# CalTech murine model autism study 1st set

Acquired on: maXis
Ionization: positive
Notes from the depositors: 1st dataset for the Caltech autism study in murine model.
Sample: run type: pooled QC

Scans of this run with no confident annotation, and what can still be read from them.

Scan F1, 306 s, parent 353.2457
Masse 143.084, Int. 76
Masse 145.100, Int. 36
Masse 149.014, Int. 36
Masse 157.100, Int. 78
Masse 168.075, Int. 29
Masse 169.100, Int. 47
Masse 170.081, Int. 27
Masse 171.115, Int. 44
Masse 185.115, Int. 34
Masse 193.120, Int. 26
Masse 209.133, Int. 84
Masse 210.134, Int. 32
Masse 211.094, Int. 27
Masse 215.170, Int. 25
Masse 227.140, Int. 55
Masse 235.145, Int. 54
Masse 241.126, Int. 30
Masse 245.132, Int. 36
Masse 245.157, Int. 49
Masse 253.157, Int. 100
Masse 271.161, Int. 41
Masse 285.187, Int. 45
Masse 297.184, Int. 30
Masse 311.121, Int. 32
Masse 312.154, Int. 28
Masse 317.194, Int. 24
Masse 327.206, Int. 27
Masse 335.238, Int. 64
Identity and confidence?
Mass differences fit C4H8 to 297.184. Formula: undetermined. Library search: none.

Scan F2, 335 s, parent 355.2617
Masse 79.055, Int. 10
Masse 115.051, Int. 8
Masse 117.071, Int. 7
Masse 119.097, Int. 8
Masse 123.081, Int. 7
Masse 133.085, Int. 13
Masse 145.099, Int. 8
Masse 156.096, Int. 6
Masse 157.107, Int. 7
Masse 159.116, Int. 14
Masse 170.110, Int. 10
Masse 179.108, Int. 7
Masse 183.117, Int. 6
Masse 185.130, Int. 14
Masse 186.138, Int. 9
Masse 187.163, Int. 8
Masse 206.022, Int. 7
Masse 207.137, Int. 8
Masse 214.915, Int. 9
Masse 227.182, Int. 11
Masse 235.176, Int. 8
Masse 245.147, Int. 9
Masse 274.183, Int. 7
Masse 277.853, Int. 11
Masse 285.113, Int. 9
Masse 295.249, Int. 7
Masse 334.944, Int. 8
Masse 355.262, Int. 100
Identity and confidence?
Ion formula probably C24H35O2+. This scan alone may not settle the call.

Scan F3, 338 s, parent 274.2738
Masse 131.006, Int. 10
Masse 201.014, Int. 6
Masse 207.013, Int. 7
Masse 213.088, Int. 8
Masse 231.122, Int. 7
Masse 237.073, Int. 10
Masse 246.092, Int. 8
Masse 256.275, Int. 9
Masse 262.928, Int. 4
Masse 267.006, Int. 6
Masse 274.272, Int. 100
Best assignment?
Ion formula probably C16H36NO2+.

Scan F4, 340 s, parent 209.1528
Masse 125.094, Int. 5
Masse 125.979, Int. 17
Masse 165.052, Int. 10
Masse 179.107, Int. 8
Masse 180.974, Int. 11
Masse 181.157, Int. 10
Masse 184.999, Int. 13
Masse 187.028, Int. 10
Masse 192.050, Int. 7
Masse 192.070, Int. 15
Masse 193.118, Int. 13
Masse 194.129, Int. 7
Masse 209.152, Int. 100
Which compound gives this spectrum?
Ion formula probably C13H21O2+. The call may need more than this one scan.

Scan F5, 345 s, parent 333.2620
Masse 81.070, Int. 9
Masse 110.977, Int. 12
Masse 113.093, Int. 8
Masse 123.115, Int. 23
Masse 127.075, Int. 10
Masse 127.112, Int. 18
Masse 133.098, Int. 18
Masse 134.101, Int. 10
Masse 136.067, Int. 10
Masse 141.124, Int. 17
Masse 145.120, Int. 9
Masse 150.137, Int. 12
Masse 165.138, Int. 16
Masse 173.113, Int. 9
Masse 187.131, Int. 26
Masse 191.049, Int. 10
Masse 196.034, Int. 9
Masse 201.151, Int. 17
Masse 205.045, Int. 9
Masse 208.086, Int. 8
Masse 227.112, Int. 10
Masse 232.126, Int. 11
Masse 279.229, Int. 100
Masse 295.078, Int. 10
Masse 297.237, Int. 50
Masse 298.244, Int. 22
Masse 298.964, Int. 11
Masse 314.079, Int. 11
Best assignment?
Ion formula C18H37O5+; adduct and structure open. This scan alone may not settle the call.

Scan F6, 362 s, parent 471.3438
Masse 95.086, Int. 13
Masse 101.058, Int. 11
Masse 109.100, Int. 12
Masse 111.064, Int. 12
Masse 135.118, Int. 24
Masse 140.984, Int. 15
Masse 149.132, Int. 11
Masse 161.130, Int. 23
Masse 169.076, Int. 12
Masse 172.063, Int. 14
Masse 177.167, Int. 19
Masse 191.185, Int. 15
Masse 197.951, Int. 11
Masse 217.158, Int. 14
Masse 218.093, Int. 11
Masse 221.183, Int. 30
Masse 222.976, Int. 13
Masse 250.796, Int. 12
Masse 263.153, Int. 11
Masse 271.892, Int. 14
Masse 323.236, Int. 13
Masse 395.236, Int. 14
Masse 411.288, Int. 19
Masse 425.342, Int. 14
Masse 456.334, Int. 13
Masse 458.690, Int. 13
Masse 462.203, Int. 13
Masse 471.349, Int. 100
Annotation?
Ion formula probably C30H47O4+. Much of the strong signal is not assigned to this ion.

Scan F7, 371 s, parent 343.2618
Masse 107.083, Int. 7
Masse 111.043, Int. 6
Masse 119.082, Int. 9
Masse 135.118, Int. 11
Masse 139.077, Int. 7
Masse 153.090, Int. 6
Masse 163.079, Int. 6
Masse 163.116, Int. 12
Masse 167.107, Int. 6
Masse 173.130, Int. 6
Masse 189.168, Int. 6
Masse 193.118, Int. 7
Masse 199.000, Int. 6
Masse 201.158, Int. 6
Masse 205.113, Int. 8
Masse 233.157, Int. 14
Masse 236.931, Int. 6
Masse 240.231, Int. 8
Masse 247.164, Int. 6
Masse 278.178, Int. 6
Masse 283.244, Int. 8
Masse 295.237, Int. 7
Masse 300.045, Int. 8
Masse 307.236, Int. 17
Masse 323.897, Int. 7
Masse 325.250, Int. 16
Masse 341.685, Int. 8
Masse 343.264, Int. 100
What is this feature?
Ion formula probably C23H35O2+.

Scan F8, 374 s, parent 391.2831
Masse 121.098, Int. 3
Masse 137.136, Int. 5
Masse 145.101, Int. 16 (C11H13+)
Masse 149.129, Int. 10
Masse 159.136, Int. 3
Masse 185.125, Int. 5
Masse 199.144, Int. 6
Masse 209.148, Int. 7
Masse 213.169, Int. 3
Masse 215.179, Int. 6 (C16H23+)
Masse 244.214, Int. 5
Masse 247.172, Int. 4
Masse 255.170, Int. 3
Masse 268.219, Int. 4
Masse 309.203, Int. 3
Masse 309.257, Int. 47 (C23H33+ (loss of CH6O4))
Masse 310.254, Int. 13
Masse 319.245, Int. 7
Masse 327.265, Int. 3
Masse 337.244, Int. 7
Masse 338.249, Int. 5
Masse 355.262, Int. 61 (C24H35O2+ (loss of 2 H2O))
Masse 356.266, Int. 15
Masse 357.259, Int. 6
Masse 373.273, Int. 100 (C24H37O3+ (loss of H2O))
Masse 374.275, Int. 21
Masse 375.273, Int. 5
Masse 391.285, Int. 28 (C24H39O4+ precursor)
Annotation?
Ion formula C24H39O4+; adduct and structure open. Class: Steroids and steroid derivatives. This scan alone may not settle the call. Confidence 0.97.

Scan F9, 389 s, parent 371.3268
Masse 167.091, Int. 4
Masse 195.178, Int. 5
Masse 213.203, Int. 3
Masse 268.228, Int. 4
Masse 268.261, Int. 100 (C17H34NO+)
Masse 269.170, Int. 3
Masse 269.266, Int. 13
Masse 292.933, Int. 4
Masse 296.882, Int. 3
Masse 307.221, Int. 3
Masse 327.134, Int. 3
Masse 365.963, Int. 4
Masse 371.330, Int. 11 (C21H43N2O3+ precursor)
What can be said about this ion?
Ion formula C21H43N2O3+; adduct and structure open. This scan alone may not settle the call. Confidence 0.97.

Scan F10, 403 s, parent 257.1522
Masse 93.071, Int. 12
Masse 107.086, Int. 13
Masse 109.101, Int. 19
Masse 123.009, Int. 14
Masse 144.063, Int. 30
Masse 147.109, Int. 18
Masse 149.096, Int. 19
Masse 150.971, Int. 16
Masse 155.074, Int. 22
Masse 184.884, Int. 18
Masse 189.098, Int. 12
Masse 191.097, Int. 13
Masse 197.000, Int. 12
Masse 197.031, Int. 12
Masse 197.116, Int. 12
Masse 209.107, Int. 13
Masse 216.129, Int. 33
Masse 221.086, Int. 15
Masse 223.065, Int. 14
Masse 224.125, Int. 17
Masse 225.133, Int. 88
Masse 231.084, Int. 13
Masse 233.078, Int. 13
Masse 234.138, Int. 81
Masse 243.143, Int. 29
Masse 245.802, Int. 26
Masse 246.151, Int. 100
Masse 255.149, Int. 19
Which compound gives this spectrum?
Formula: undetermined. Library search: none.

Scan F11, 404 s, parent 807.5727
Masse 120.078, Int. 9
Masse 247.240, Int. 9
Masse 251.070, Int. 5 (C16H11O3+)
Masse 261.942, Int. 5
Masse 267.130, Int. 5
Masse 332.196, Int. 7
Masse 357.280, Int. 9 (C24H37O2+)
Masse 413.267, Int. 18
Masse 413.820, Int. 6
Masse 414.268, Int. 16
Masse 415.278, Int. 100 (C24H40NaO4+)
Masse 416.273, Int. 28
Masse 420.204, Int. 5
Masse 433.290, Int. 25
Masse 436.243, Int. 5
Masse 449.177, Int. 6
Masse 502.031, Int. 6
Masse 526.276, Int. 5
Masse 567.732, Int. 8
Masse 608.263, Int. 7
Masse 618.187, Int. 7
Masse 622.275, Int. 5
Masse 637.682, Int. 7
Masse 708.422, Int. 6
Masse 718.273, Int. 11
Masse 739.992, Int. 6
Masse 805.537, Int. 6
Masse 807.569, Int. 29 (C48H80NaO8+ precursor)
What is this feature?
Ion formula probably C48H80NaO8+. Confidence 0.57.

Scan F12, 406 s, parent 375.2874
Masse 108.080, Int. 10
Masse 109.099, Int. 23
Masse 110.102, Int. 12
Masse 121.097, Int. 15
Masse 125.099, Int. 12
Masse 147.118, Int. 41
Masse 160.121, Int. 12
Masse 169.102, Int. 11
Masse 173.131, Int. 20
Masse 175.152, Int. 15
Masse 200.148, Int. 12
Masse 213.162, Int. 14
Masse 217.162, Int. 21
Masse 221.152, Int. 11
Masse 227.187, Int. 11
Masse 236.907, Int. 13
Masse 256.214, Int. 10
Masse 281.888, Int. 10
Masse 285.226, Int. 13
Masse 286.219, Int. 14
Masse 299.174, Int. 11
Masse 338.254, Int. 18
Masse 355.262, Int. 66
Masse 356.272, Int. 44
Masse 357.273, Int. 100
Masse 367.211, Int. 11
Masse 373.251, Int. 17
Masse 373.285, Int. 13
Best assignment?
Ion formula probably C24H39O3+.

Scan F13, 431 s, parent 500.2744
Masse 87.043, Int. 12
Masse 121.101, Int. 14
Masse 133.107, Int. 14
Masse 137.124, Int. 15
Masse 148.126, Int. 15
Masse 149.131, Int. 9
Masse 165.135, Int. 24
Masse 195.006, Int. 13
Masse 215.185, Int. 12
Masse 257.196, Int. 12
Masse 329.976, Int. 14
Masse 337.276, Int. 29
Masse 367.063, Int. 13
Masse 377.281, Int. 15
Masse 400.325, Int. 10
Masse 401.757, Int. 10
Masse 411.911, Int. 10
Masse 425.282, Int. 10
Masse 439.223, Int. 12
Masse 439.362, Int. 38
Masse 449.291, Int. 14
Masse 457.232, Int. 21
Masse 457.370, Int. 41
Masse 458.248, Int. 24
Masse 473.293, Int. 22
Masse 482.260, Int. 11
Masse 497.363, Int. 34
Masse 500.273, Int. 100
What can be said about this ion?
Ion formula probably C23H44NNaO7P+. This ion alone may not settle the call.

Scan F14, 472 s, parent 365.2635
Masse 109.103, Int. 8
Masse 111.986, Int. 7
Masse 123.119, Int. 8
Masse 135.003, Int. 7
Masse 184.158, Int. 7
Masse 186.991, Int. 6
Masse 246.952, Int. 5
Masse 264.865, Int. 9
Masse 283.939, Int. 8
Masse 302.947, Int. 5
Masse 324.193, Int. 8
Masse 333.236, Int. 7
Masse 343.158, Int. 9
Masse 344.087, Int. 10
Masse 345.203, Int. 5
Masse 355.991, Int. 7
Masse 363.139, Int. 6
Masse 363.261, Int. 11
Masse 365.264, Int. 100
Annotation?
Ion formula probably C20H38NaO4+. This ion alone may not settle the call.

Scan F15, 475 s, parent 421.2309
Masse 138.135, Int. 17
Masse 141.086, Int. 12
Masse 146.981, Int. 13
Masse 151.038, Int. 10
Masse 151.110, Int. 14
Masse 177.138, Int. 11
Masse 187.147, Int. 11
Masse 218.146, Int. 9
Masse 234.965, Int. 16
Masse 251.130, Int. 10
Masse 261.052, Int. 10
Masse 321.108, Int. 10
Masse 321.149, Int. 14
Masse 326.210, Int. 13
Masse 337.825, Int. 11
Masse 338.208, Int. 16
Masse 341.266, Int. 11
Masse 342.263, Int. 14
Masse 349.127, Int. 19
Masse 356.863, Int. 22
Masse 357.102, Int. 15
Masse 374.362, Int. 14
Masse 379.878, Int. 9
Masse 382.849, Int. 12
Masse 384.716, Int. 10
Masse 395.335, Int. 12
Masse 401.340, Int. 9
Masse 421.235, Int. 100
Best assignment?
Ion formula probably C18H39NaO7P+. This scan alone may not settle the call.
